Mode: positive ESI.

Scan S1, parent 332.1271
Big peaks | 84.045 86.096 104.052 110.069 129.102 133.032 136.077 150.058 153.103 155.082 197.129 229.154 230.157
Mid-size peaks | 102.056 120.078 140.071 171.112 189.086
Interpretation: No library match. Ranked ion formulas (unconfirmed): C13H22N3O5S+, score 0.13. By mass alone: 102.056 C4H8NO2+, 86.096 C5H12N+, 84.045 C4H6NO+. Often a marker: 86.096 (leucine or isoleucine immonium), 84.045 (glutamate or glutamine fragment); isomers are possible. Retention 126 s.

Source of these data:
Source given for the study: environmental samples
Instrument: maXis
Preparation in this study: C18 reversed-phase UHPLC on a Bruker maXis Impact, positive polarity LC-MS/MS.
Material: bacterial isolate
Setting: cave
Dataset: Cave Bacteria Metabolic Profiling
